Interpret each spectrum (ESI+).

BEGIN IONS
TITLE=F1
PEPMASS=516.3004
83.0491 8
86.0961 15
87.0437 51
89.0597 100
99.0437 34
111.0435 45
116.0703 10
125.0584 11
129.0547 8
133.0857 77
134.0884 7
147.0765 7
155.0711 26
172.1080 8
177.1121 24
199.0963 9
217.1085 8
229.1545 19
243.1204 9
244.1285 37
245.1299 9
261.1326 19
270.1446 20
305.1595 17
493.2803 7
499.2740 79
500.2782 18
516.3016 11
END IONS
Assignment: Tentative composition C22H46NO12+. Estimated probability 0.69. Observed at 344 s.
Assigned peaks: 516.3016: C22H46NO12+ precursor; 499.2740: C22H43O12+; 261.1326: C12H21O6+; 243.1204: C12H19O5+; 217.1085: C10H17O5+; 199.0963: C10H15O4+; 155.0711: C8H11O3+; 129.0547: C6H9O3+; 125.0584: C7H9O2+; 111.0435: C6H7O2+; 99.0437: C5H7O2+; 89.0597: C4H9O2+; 87.0437: C4H7O2+; 83.0491: C5H7O+
Structure candidates for C22H42O12 [M+NH4]+, most likely first: 0.28 OCCOCCOCCOCCOC1COC2C(OCCOCCOCCOCCO)COC12; 0.06 O=C(CCCCC(=O)OCCOCCOCCOCCO)OCCOCCOCCOCCO; 0.03 OCCOCCOCCOCCOCCOC1COC2C(OCCOCCOCCO)COC12 (in silico); 0.63 none of these

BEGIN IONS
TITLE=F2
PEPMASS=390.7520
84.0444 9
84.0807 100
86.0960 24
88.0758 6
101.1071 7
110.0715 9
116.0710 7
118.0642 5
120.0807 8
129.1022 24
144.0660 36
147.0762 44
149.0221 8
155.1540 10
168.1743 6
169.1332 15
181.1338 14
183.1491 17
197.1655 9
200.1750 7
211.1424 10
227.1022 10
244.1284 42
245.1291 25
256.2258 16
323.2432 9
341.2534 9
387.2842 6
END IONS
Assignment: Small ions: 168.1743 C11H22N+, 155.1540 C9H19N2+, 116.0710 C5H10NO2+, 101.1071 C5H13N2+, 88.0758 C4H10NO+, 86.0960 C5H12N+, 84.0807 C5H10N+, 84.0444 C4H6NO+. Observed at 330 s.

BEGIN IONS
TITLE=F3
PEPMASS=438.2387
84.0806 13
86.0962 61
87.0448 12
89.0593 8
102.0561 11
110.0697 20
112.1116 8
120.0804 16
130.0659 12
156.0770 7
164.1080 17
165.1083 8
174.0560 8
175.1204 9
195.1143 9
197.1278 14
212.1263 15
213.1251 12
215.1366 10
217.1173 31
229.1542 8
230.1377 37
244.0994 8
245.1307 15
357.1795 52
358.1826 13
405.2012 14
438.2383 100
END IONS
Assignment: Small ions: 130.0659 C9H8N+, 112.1116 C7H14N+, 102.0561 C4H8NO2+, 89.0593 C4H9O2+, 87.0448 C4H7O2+, 86.0962 C5H12N+, 84.0806 C5H10N+. Formula candidates: C25H32N3O4+ 0.17. Observed at 335 s.

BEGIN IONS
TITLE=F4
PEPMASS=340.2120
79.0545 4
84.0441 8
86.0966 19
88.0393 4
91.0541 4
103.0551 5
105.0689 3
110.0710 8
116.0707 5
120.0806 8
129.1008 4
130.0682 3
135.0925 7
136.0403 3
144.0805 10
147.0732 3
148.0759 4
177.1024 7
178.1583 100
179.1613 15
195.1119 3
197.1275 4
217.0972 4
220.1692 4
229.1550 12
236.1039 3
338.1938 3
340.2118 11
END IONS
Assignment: Neutral losses: C6H10O5 to 178.1583. Small ions: 86.0966 C5H12N+. Observed at 339 s.

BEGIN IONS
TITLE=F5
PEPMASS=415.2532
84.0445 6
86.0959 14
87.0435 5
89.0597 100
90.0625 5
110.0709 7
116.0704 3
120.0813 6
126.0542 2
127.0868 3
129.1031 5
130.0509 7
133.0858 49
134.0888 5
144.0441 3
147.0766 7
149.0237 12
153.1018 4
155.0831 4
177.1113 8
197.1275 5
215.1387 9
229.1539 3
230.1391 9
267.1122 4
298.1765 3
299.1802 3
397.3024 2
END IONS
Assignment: Small ions: 120.0813 C8H10N+, 89.0597 C4H9O2+, 87.0435 C4H7O2+, 86.0959 C5H12N+, 84.0445 C4H6NO+. Observed at 333 s.

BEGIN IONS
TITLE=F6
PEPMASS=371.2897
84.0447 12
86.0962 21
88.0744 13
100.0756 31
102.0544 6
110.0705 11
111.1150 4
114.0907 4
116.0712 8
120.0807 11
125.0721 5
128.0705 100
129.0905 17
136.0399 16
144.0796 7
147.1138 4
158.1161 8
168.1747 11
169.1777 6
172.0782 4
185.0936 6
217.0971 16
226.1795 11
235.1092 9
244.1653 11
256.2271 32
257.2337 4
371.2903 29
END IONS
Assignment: Formula candidates: C20H39N2O4+ 0.51. If right, neutral C20H38N2O4, [M+H]+. If C20H39N2O4+: peaks explained: 256.2271 C15H30NO2+, 226.1795 C13H24NO2+, 185.0936 C8H13N2O3+, 168.1747 C11H22N+, 158.1161 C8H16NO2+, 147.1138 C6H15N2O2+, 136.0399 C7H6NO2+, 129.0905 C7H13O2+, 128.0705 C6H10NO2+, 125.0721 C6H9N2O+, 120.0807 C8H10N+, 116.0712 C5H10NO2+, 114.0907 C6H12NO+, 102.0544 C4H8NO2+, 100.0756 C5H10NO+, 88.0744 C4H10NO+, 86.0962 C5H12N+, 84.0447 C4H6NO+. Observed at 343 s.

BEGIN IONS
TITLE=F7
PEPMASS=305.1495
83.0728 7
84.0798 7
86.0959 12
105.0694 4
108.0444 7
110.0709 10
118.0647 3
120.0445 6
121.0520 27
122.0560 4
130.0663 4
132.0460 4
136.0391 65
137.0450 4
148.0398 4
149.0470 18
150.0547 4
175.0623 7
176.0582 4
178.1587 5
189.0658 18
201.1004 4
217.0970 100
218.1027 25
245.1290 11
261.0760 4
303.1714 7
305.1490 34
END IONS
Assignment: Reads as calcium adduct ion (CaC13H26N2O2Na+). Estimated probability 0.52. Observed at 338 s.

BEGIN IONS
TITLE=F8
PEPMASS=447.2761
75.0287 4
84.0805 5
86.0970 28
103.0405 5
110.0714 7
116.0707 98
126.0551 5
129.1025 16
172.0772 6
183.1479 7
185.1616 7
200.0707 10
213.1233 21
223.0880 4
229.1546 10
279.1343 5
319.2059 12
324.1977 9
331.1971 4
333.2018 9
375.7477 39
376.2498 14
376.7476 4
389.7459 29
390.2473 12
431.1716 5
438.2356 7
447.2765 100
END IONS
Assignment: Small ions: 116.0707 C5H10NO2+, 86.0970 C5H12N+. Observed at 328 s.

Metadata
Species: Xenorhabdus eapokensis
Acquired on: impact
Extract: n-butanol extract of XAD-16 resin
Method: UPLC-ESI-qTOF Impact II, positive mode
Material: bacterial culture extract
Dataset: Xenorhabdus eapokensis
Keywords: Xenorhabdus, extract screen
MassIVE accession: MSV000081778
